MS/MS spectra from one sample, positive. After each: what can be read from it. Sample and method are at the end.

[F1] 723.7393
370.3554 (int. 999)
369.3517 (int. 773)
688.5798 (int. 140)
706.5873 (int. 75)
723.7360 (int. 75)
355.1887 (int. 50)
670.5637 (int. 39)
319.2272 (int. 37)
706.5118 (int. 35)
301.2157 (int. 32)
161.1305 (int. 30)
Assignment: Tentative formulas, best first: C51H95O+, score 0.68; C46H95N2O3+, score 0.13. Top candidate: [M+H]+ of C51H94O. RT = 8.8 min

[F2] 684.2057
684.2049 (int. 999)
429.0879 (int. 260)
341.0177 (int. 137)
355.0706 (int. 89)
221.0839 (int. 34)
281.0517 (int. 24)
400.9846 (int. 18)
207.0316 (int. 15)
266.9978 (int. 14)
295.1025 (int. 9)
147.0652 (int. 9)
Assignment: Likely siloxane background ion. RT = 8.1 min

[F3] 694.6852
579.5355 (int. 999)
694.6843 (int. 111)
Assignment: Likely inorganic or metal-containing ion. RT = 8.8 min

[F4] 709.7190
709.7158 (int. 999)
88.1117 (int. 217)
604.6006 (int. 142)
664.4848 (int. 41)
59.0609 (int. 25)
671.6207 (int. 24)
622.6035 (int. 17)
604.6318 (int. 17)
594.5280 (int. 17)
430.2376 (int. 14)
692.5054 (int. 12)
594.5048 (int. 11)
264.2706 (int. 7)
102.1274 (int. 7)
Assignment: By mass alone: 88.1117 C5H14N+, 59.0609 C2H7N2+. Tentative formulas, best first: C45H93N2O3+, score 0.13. RT = 8.6 min

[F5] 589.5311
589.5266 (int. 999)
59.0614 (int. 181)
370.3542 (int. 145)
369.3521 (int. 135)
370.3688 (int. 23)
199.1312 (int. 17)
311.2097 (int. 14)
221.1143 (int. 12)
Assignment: By mass alone: 59.0614 C2H7N2+. Tentative formulas, best first: C37H69N2O3+, score 0.39. RT = 8.3 min

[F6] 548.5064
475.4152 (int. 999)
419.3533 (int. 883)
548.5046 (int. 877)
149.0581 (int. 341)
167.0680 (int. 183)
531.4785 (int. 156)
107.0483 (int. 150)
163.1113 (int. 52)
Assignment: Likely Irganox 1076, CCCCCCCCCCCCCCCCCCOC(=O)CCc1cc(C(C)(C)C)c(O)c(C(C)(C)C)c1 or a close isomer (C35H62O3, [M+NH4]+). RT = 8.2 min.
Peak assignments: 107.0483 C7H7O+ | 149.0581 C9H9O2+ | 163.1113 C11H15O+ | 167.0680 C9H11O3+ | 419.3533 C27H47O3+ | 475.4152 C31H55O3+ (loss of C4H11N) | 531.4785 C35H63O3+ (loss of NH3) | 548.5046 C35H66NO3+ precursor
Candidates for C35H62O3 [M+NH4]+, with the chance of each: Irganox 1076, CCCCCCCCCCCCCCCCCCOC(=O)CCc1cc(C(C)(C)C)c(O)c(C(C)(C)C)c1 77% | octadecyl 3-(2,3-ditert-butyl-4-hydroxyphenyl)propanoate, CCCCCCCCCCCCCCCCCCOC(=O)CCc1ccc(O)c(C(C)(C)C)c1C(C)(C)C 3% | not listed 20%

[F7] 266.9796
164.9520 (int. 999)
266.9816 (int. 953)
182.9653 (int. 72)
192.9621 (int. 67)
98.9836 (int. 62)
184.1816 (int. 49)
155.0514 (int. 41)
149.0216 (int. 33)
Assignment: Likely inorganic or metal-containing ion. RT = 8.4 min

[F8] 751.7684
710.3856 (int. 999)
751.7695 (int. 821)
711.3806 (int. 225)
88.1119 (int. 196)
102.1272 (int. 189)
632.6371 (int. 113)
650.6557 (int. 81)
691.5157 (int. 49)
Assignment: By mass alone: 102.1272 C6H16N+, 88.1119 C5H14N+. RT = 9.0 min

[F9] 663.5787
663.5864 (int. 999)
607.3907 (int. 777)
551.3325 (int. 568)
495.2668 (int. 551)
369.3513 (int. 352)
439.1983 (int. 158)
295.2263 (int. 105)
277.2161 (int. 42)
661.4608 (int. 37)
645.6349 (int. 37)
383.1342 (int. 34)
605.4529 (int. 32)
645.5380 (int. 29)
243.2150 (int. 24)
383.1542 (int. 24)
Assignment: C45H75O3+; most likely C45H74O3 as [M+H]+. No structure assigned. RT = 8.6 min

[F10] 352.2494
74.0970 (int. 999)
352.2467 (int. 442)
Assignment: Ion formula C20H34NO4+; adduct and structure open. A better scan would help confirm this. RT = 8.3 min.
Peak assignments: 74.0970 C4H12N+ | 352.2467 C20H34NO4+ precursor

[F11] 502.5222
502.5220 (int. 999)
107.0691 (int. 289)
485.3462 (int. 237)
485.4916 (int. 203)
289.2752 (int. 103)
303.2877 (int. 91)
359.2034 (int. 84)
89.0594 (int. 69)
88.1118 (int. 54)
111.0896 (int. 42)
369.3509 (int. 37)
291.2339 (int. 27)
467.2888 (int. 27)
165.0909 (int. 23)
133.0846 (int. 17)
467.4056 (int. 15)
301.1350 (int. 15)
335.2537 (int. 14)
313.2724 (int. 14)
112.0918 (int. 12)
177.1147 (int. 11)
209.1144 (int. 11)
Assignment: Best ion formula, uncertain: C31H68NO3+. RT = 8.4 min.
Peak assignments: 107.0691 C4H11O3+ | 289.2752 C17H37O3+ | 303.2877 C18H39O3+ | 485.4916 C31H65O3+ (loss of NH3) | 502.5220 C31H68NO3+ precursor
Candidates for C31H64O3 [M+NH4]+, with the chance of each: CCCCCCCCCCCCCCCCCCCCCCCCCCCOCCOCCO (in silico) 11% | CCCCCCCCCCCCCCOCCOCCOCCCCCCCCCCCCC (in silico) 4% | not listed 85%

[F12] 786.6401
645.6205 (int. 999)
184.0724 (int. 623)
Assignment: Best ion formula, uncertain: C45H89NO7P+. A better scan would help confirm this. RT = 8.3 min.
Peak assignments: 184.0724 C5H15NO4P+ | 645.6205 C43H81O3+

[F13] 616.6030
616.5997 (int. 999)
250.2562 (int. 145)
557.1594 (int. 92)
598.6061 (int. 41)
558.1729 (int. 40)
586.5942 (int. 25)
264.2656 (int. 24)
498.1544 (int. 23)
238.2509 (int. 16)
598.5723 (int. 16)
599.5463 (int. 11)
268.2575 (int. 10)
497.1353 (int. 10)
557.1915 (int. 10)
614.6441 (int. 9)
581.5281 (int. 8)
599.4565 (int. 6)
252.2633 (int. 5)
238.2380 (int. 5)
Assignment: Ion formula C41H78NO2+; adduct and structure open. This ion alone may not settle the call. RT = 8.3 min

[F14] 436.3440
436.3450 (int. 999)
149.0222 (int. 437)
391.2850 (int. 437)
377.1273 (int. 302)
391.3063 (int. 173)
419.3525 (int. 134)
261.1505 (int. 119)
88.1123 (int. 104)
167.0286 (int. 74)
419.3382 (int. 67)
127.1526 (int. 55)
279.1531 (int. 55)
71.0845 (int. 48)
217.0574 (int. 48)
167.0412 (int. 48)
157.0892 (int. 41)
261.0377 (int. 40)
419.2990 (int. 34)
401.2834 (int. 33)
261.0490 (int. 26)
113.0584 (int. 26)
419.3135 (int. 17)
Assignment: Best ion formula, uncertain: C26H46NO4+. This spectrum alone may not be enough to confirm it. RT = 8.5 min.
Peak assignments: 71.0845 C5H11+ | 88.1123 C5H14N+ | 113.0584 C6H9O2+ | 149.0222 C8H5O3+ | 391.2850 C24H39O4+ (loss of C2H7N) | 436.3450 C26H46NO4+ precursor

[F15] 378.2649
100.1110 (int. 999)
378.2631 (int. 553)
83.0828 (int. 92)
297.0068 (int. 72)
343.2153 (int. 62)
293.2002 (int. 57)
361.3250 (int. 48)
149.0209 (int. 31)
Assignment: By mass alone: 100.1110 C6H14N+. Tentative formulas, best first: C22H36NO4+, score 0.21. RT = 8.4 min

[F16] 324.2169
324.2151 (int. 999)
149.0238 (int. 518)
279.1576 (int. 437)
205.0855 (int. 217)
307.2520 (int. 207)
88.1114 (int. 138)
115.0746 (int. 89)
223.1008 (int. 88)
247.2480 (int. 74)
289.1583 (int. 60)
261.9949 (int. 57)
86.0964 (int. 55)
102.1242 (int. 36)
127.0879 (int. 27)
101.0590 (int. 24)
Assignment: Mass differences fit C2H7N to 279.1576. By mass alone: 88.1114 C5H14N+, 86.0964 C5H12N+. Tentative formulas, best first: C18H30NO4+, score 0.38. RT = 8.3 min

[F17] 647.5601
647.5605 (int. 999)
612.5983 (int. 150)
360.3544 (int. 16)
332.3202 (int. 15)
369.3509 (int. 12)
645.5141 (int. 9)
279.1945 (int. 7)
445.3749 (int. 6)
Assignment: Best ion formula, uncertain: C39H76NaO5+. RT = 9.0 min

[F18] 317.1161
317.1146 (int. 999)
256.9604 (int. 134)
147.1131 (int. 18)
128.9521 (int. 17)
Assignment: Best ion formula, uncertain: C16H22KO4+. This ion alone may not settle the call. RT = 8.1 min

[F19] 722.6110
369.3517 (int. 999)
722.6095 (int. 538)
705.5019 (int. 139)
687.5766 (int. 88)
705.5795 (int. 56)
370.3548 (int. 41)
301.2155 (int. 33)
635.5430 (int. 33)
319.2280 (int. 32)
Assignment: Likely the lipid CE 20:4;O2 (C47H76O4, [M+NH4]+). RT = 8.8 min.
Peak assignments: 369.3517 C27H45+ | 705.5795 C47H77O4+ (loss of NH3) | 722.6095 C47H80NO4+ precursor

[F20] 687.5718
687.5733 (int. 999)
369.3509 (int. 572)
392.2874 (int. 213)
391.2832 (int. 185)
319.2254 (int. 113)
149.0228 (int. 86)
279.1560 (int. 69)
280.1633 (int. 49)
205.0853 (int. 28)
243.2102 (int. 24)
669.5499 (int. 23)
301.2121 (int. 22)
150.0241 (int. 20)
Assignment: C47H75O3+; most likely C47H74O3 as [M+H]+. No structure assigned. RT = 8.6 min.
Peak assignments: 149.0228 C8H5O3+ | 205.0853 C12H13O3+ | 243.2102 C18H27+ | 319.2254 C20H31O3+ | 369.3509 C27H45+ | 687.5733 C47H75O3+ precursor

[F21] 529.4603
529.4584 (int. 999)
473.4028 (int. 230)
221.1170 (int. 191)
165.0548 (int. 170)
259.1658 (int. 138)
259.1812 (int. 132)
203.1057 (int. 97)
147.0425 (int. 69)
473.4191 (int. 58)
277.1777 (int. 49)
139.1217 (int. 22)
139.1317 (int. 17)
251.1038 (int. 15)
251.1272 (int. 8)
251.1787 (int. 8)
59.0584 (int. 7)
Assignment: Ion formula C35H61O3+; adduct and structure open. RT = 8.5 min.
Peak assignments: 147.0425 C9H7O2+ | 165.0548 C9H9O3+ | 203.1057 C13H15O2+ | 221.1170 C13H17O3+ | 259.1658 C17H23O2+ | 277.1777 C17H25O3+ | 529.4584 C35H61O3+ precursor

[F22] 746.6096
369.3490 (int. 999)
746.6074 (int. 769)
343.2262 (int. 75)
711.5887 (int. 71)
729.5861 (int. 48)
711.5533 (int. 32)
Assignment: Likely the lipid CE 22:6;O2 (C49H76O4, [M+NH4]+). RT = 8.6 min.
Peak assignments: 343.2262 C22H31O3+ | 369.3490 C27H45+ | 729.5861 C49H77O4+ (loss of NH3) | 746.6074 C49H80NO4+ precursor

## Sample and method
Source: Mus musculus
Study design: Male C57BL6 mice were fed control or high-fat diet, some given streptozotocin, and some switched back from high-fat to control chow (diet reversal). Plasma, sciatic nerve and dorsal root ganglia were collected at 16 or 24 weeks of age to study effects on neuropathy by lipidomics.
Treatment: control diet
Time: 16 weeks of age
Strain: C57BL/6
Material: plasma
Dataset: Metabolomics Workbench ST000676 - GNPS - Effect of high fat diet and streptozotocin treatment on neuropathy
